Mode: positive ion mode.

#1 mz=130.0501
68.8868 : 112; 84.0443 : 999 (C4H6NO+ (loss of CH2O2)); 127.9418 : 160; 127.9940 : 142
Annotation: C5H8NO3+; most likely C5H7NO3 as [M+H]+. No structure assigned. tR 3.5 min.
Chance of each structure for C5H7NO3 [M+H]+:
  Pyroglutamic acid, O=C1CCC(C(=O)O)N1, p=0.15
  4-hydroxy-2,3-dihydro-1H-pyrrole-2-carboxylic acid, O=C(O)C1CC(O)=CN1, p=0.11
  not listed, p=0.74

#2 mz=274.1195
68.8810 : 58; 68.8980 : 60; 110.0711 : 327 (C5H8N3+); 127.9497 : 49; 127.9594 : 41; 127.9899 : 47; 128.0354 : 54; 143.0284 : 53; 156.0767 : 351 (C6H10N3O2+); 191.1126 : 44; 191.1298 : 42; 191.1668 : 50; 191.1926 : 34; 191.2437 : 39; 207.7931 : 41; 228.1133 : 999 (C13H14N3O+ (loss of CH2O2)); 256.1081 : 674 (C14H14N3O2+ (loss of H2O)); 262.9883 : 48
Annotation: C14H16N3O3+; most likely C14H15N3O3 as [M+H]+. No structure assigned. A better scan would help confirm this. tR 3.3 min.

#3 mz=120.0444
51.9388 : 29; 51.9495 : 45; 51.9524 : 38; 68.8850 : 39; 68.8901 : 69; 68.8932 : 36; 68.9018 : 40; 68.9064 : 58; 68.9098 : 28; 68.9229 : 35; 70.9214 : 55; 92.0493 : 999 (C6H6N+ (loss of CO))
Annotation: Ion formula C7H6NO+; adduct and structure open. tR 3.5 min.
Chance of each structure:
  2-Aminobenzoic acid, Nc1ccccc1C(=O)O as [M+H-H2O]+, p=0.20
  Phenyl isocyanate, O=C=Nc1ccccc1 as [M+H]+, p=0.03
  4-Hydroxybenzonitrile, N#Cc1ccc(O)cc1 as [M+H]+, p=0.03
  not listed, p=0.74

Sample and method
Mass spectrometer: LTQ Orbitrap
Method: positive ionization, DDA, LTQ Orbitrap
Run type: pooled QC
Dataset: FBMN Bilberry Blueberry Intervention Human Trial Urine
